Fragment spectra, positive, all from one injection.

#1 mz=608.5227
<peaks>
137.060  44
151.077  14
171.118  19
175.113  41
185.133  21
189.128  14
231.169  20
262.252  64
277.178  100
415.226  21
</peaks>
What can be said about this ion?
Ion formula probably C37H70NO5+. Confidence 0.75. Retention 18.8 min.
Peaks: 137.060: C8H9O2+; 262.252: C18H32N+; 277.178: C17H25O3+

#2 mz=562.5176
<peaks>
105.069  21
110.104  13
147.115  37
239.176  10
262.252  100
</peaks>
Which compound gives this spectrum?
Ion C36H68NO3+, likely [M+H]+ of C36H67NO3; structure open. Confidence 0.75. Retention 18.3 min.
Peaks: 105.069: C8H9+; 147.115: C11H15+; 262.252: C18H32N+

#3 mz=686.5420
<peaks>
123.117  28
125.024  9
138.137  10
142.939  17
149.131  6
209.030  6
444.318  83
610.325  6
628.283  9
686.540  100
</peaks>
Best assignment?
By mass alone: 149.131 C11H17+, 123.117 C9H15+. Formula: undetermined. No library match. Retention 19.4 min.

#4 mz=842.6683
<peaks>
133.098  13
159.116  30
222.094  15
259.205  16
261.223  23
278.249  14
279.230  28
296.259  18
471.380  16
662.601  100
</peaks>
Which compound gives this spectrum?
Ion formula probably C48H92NO10+. Retention 19.4 min.

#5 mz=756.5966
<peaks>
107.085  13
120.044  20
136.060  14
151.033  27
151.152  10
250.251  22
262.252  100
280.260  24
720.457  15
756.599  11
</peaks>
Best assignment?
Likely the lipid HexCer 37:2;O3 (C43H81NO9, [M+H]+). Confidence 0.81. Retention 19.1 min.
Peaks: 107.085: C8H11+; 120.044: C7H6NO+; 136.060: C4H10NO4+; 250.251: C17H32N+; 262.252: C18H32N+; 756.599: C43H82NO9+ precursor

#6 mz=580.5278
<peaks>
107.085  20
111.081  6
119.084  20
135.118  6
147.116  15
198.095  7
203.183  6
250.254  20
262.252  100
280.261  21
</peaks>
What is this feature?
Ion C36H70NO4+, likely [M+H]+ of C36H69NO4; structure open. Likely class: Fatty Acyls. Confidence 0.95. Retention 18.3 min.
Peaks: 107.085: C8H11+; 111.081: C7H11O+; 119.084: C9H11+; 147.116: C11H15+; 262.252: C18H32N+

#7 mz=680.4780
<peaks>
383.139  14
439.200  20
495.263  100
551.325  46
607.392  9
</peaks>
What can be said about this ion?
[M+NH4]+ of C42H63O4P, probably Tris(2,4-di-tert-butylphenyl)phosphate, CC(C)(C)c1ccc(OP(=O)(Oc2ccc(C(C)(C)C)cc2C(C)(C)C)Oc2ccc(C(C)(C)C)cc2C(C)(C)C)c(C(C)(C)C)c1. Likely class: Organic phosphoric acids and derivatives. Confidence 0.82. Retention 19.5 min.
Chance of each structure for C42H63O4P [M+NH4]+: Tris(2,4-di-tert-butylphenyl)phosphate, CC(C)(C)c1ccc(OP(=O)(Oc2ccc(C(C)(C)C)cc2C(C)(C)C)Oc2ccc(C(C)(C)C)cc2C(C)(C)C)c(C(C)(C)C)c1 (0.82); none of these (0.18)
Peaks: 383.139: C22H24O4P+; 439.200: C26H32O4P+; 495.263: C30H40O4P+ loss of C12H27N; 551.325: C34H48O4P+ loss of C8H19N

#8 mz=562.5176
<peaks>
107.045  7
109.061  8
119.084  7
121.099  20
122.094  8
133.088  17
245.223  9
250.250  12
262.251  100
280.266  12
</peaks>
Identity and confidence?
A weak lead: Cer 36:3;O2, C36H67NO3, [M+H]+. Confidence 0.57. Retention 18.3 min.
Peaks: 262.251: C18H32N+

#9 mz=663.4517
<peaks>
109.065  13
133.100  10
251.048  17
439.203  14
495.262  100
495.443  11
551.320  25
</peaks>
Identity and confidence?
[M+H]+ of C42H63O4P, probably Tris(2,4-di-tert-butylphenyl)phosphate, CC(C)(C)c1ccc(OP(=O)(Oc2ccc(C(C)(C)C)cc2C(C)(C)C)Oc2ccc(C(C)(C)C)cc2C(C)(C)C)c(C(C)(C)C)c1. Confidence 0.72. Retention 19.0 min.
Chance of each structure for C42H63O4P [M+H]+: Tris(2,4-di-tert-butylphenyl)phosphate, CC(C)(C)c1ccc(OP(=O)(Oc2ccc(C(C)(C)C)cc2C(C)(C)C)Oc2ccc(C(C)(C)C)cc2C(C)(C)C)c(C(C)(C)C)c1 (0.72); tris(3,5-ditert-butylphenyl) phosphate, CC(C)(C)c1cc(OP(=O)(Oc2cc(C(C)(C)C)cc(C(C)(C)C)c2)Oc2cc(C(C)(C)C)cc(C(C)(C)C)c2)cc(C(C)(C)C)c1 (0.04); none of these (0.24)
Peaks: 109.065: C7H9O+; 439.203: C26H32O4P+; 495.262: C30H40O4P+ loss of C12H24

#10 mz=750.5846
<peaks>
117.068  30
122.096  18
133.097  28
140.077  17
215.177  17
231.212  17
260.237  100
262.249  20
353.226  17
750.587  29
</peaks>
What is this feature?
Ion C44H80NO8+, likely [M+H]+ of C44H79NO8; structure open. Confidence 0.88. Retention 18.5 min.
Peaks: 117.068: C9H9+; 122.096: C8H12N+; 260.237: C18H30N+; 750.587: C44H80NO8+ precursor

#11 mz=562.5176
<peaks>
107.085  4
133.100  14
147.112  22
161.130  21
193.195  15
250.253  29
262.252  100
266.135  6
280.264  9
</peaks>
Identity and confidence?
A weak lead: Cer 36:3;O2, C36H67NO3, [M+H]+. A better scan would help confirm this. Confidence 0.55. Retention 18.3 min.
Peaks: 107.085: C8H11+; 193.195: C14H25+; 262.252: C18H32N+

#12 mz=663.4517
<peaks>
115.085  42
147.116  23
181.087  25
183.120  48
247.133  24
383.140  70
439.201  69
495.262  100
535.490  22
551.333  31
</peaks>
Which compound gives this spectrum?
Ion formula C42H64O4P+; adduct and structure open. Retention 18.7 min.

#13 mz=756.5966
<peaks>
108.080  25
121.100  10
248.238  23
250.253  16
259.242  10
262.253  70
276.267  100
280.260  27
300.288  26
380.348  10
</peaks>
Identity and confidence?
Likely the lipid HexCer 37:2;O3 (C43H81NO9, [M+H]+). Confidence 0.86. Retention 18.8 min.
Peaks: 108.080: C7H10N+; 250.253: C17H32N+; 276.267: C19H34N+; 300.288: C18H38NO2+

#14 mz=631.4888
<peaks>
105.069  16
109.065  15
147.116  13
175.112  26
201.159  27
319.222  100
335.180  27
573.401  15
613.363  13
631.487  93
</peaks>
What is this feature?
Ion formula probably C37H68NaO6+. Retention 18.6 min.
Peaks: 105.069: C8H9+; 109.065: C7H9O+; 147.116: C11H15+; 319.222: C18H32NaO3+; 631.487: C37H68NaO6+ precursor

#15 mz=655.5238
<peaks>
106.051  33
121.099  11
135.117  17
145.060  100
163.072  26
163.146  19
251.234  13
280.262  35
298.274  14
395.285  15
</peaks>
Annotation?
Ion formula probably C37H71N2O7+. A better scan would help confirm this. Confidence 0.73. Retention 18.9 min.
Chance of each structure for C37H70N2O7 [M+H]+: CC(C)CCCCCCCCCCCC(=O)OC(CCCCCCCCCCCC(C)C)CC(=O)NCC(=O)NC(CO)C(=O)O (0.24); CCCCCCCCCCCCCCCCCCCC(=O)OC(CCCCC)CCCCCC(=O)NCC(=O)NC(CO)C(=O)O (0.04); CCCCCCCCCCCCCCCC(=O)OC(CCCCCCCCCCCCCC)C(=O)NCC(=O)NC(CO)C(=O)O (0.03); none of these (0.69)
Peaks: 145.060: C5H9N2O3+; 280.262: C18H34NO+

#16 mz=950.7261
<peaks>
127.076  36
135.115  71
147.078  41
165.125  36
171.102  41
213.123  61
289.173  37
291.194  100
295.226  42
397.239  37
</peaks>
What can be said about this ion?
Formula: undetermined. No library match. Retention 19.0 min.

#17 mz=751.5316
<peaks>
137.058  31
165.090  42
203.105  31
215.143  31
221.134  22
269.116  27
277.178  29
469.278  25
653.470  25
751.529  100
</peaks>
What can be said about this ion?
Formula: undetermined. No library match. Retention 19.2 min.

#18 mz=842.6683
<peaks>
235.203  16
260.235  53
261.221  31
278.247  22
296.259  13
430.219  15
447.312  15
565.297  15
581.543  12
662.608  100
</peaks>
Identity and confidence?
Ion formula probably C48H92NO10+. Retention 19.4 min.

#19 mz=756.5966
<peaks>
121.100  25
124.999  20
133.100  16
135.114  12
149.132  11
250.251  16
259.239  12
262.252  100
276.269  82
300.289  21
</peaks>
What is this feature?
Ion C43H82NO9+, likely [M+H]+ of C43H81NO9; structure open. Likely class: Sphingolipids. Confidence 0.87. Retention 18.9 min.
Peaks: 149.132: C11H17+; 250.251: C17H32N+; 262.252: C18H32N+; 300.289: C18H38NO2+

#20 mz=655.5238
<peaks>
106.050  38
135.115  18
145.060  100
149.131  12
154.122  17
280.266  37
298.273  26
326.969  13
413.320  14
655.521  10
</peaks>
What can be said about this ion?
Ion C37H71N2O7+, likely [M+H]+ of C37H70N2O7; structure open. Confidence 0.74. Retention 18.9 min.
Chance of each structure for C37H70N2O7 [M+H]+: CC(C)CCCCCCCCCCCC(=O)OC(CCCCCCCCCCCC(C)C)CC(=O)NCC(=O)NC(CO)C(=O)O (0.37); CCCCCCCCCCCCCCCCCCCC(=O)OC(CCCCC)CCCCCC(=O)NCC(=O)NC(CO)C(=O)O (0.06); CCCCCCCCCCCCCCCC(=O)OC(CCCCCCCCCCCCCC)C(=O)NCC(=O)NC(CO)C(=O)O (0.04); CCCCCCCCCCCCCCCCCCCCCC(=O)OC(CCC)CCCCCC(=O)NCC(=O)NC(CO)C(=O)O (0.03); none of these (0.50)
Peaks: 106.050: C3H8NO3+; 145.060: C5H9N2O3+; 149.131: C11H17+; 154.122: C9H16NO+; 298.273: C18H36NO2+; 655.521: C37H71N2O7+ precursor

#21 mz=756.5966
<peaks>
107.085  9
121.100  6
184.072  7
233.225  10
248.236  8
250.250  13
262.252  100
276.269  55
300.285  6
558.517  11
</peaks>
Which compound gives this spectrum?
Ion C43H82NO9+, likely [M+H]+ of C43H81NO9; structure open. A better scan would help confirm this. Confidence 0.81. Retention 18.9 min.
Peaks: 107.085: C8H11+; 233.225: C17H29+; 248.236: C17H30N+; 262.252: C18H32N+

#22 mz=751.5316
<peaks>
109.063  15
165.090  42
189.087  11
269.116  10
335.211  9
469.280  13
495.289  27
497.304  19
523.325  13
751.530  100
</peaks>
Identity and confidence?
Formula: undetermined. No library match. Retention 19.2 min.

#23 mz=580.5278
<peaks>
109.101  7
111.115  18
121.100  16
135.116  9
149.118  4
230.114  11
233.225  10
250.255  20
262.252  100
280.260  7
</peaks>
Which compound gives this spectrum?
Ion C36H70NO4+, likely [M+H]+ of C36H69NO4; structure open. Likely class: Fatty Acyls. Confidence 0.95. Retention 18.3 min.
Peaks: 109.101: C8H13+; 135.116: C10H15+; 233.225: C17H29+; 262.252: C18H32N+

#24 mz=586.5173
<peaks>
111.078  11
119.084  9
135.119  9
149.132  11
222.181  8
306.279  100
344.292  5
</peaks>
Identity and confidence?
Ion formula probably C38H68NO3+. Retention 18.9 min.

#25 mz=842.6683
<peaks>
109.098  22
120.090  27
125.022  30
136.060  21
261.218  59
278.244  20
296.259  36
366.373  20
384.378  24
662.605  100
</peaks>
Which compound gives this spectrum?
Ion C48H92NO10+, likely [M+H]+ of C48H91NO10; structure open. Retention 19.4 min.

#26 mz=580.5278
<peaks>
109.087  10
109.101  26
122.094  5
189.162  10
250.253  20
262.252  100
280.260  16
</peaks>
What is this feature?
Ion formula probably C36H70NO4+. Another ion of the same compound would help confirm this. Confidence 0.61. Retention 18.3 min.
Peaks: 109.101: C8H13+; 189.162: C14H21+; 262.252: C18H32N+

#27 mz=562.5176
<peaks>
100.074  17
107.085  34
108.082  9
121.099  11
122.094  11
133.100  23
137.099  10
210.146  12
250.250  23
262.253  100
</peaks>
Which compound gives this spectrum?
Ion formula C36H68NO3+; adduct and structure open. Retention 18.3 min.

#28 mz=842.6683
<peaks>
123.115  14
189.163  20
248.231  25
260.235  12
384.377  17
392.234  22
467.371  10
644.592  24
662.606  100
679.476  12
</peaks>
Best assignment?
Likely the lipid HexCer 42:2;O4 (C48H91NO10, [M+H]+). Confidence 0.77. Retention 19.4 min.
Peaks: 123.115: C9H15+; 189.163: C14H21+; 260.235: C18H30N+; 467.371: C28H51O5+; 662.606: C42H80NO4+ loss of C6H12O6

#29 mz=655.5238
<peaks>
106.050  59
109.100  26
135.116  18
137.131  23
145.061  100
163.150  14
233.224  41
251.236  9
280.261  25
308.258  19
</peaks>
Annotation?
[M+H]+ of C37H70N2O7; a weak lead is CC(C)CCCCCCCCCCCC(=O)OC(CCCCCCCCCCCC(C)C)CC(=O)NCC(=O)NC(CO)C(=O)O or something close to it. Likely class: Carboxylic acids and derivatives. Confidence 0.52. Retention 18.9 min.
Chance of each structure for C37H70N2O7 [M+H]+: CC(C)CCCCCCCCCCCC(=O)OC(CCCCCCCCCCCC(C)C)CC(=O)NCC(=O)NC(CO)C(=O)O (0.34); NAGlySer 15:0/17:0, CCCCCCCCCCCCCCC(=O)OC(CCCCCCCC)CCCCCCCC(=O)NCC(=O)NC(CO)C(=O)O (0.12); none of these (0.54)
Peaks: 106.050: C3H8NO3+; 109.100: C8H13+; 135.116: C10H15+; 137.131: C10H17+; 145.061: C5H9N2O3+; 251.236: C17H31O+

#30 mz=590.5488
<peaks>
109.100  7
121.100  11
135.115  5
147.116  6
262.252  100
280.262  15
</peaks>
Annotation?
A weak lead: Cer 38:3;O2, C38H71NO3, [M+H]+. Confidence 0.52. Retention 19.5 min.
Peaks: 109.100: C8H13+; 147.116: C11H15+; 262.252: C18H32N+; 280.262: C18H34NO+

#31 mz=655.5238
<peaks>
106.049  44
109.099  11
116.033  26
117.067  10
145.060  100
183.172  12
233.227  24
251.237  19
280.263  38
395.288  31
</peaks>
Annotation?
[M+H]+ of C37H70N2O7; a weak lead is CC(C)CCCCCCCCCCCC(=O)OC(CCCCCCCCCCCC(C)C)CC(=O)NCC(=O)NC(CO)C(=O)O or something close to it. Likely class: Carboxylic acids and derivatives. Confidence 0.52. Retention 18.9 min.
Chance of each structure for C37H70N2O7 [M+H]+: CC(C)CCCCCCCCCCCC(=O)OC(CCCCCCCCCCCC(C)C)CC(=O)NCC(=O)NC(CO)C(=O)O (0.34); NAGlySer 15:0/17:0, CCCCCCCCCCCCCCC(=O)OC(CCCCCCCC)CCCCCCCC(=O)NCC(=O)NC(CO)C(=O)O (0.12); none of these (0.54)
Peaks: 106.049: C3H8NO3+; 116.033: C4H6NO3+; 145.060: C5H9N2O3+; 395.288: C22H39N2O4+

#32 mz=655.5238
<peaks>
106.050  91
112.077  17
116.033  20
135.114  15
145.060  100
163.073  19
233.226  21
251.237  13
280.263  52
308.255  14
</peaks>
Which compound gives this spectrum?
[M+H]+ of C37H70N2O7; a weak lead is CC(C)CCCCCCCCCCCC(=O)OC(CCCCCCCCCCCC(C)C)CC(=O)NCC(=O)NC(CO)C(=O)O or something close to it. Likely class: Carboxylic acids and derivatives. Confidence 0.52. Retention 18.8 min.
Chance of each structure for C37H70N2O7 [M+H]+: CC(C)CCCCCCCCCCCC(=O)OC(CCCCCCCCCCCC(C)C)CC(=O)NCC(=O)NC(CO)C(=O)O (0.34); NAGlySer 15:0/17:0, CCCCCCCCCCCCCCC(=O)OC(CCCCCCCC)CCCCCCCC(=O)NCC(=O)NC(CO)C(=O)O (0.12); none of these (0.54)
Peaks: 106.050: C3H8NO3+; 145.060: C5H9N2O3+; 280.263: C18H34NO+

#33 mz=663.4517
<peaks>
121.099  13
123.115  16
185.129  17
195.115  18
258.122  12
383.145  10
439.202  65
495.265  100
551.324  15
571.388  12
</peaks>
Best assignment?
Formula: undetermined. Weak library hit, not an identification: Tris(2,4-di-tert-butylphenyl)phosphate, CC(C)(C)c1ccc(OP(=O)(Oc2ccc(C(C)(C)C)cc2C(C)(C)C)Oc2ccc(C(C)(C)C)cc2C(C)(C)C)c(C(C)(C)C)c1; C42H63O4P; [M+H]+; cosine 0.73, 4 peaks. Retention 18.8 min.

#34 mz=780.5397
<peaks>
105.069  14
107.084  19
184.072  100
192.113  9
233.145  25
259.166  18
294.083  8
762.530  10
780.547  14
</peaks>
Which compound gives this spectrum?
By mass alone: 107.084 C8H11+, 105.069 C8H9+. Formula: undetermined. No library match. Retention 18.3 min.

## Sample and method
Source: Oldenlandia diffusa
MS platform: 6545 Q-TOF LC/MS
Preparation in this study: 50% ethanol extract; LC-Q-TOF (Agilent 6545), positive ion mode, data-dependent acquisition.
Run details: material: herbal medicine (traditional Chinese medicine) extract; extract: 50% ethanol
Dataset: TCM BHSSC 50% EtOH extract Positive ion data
Keywords: TCM, 50% EtOH extract
Accession: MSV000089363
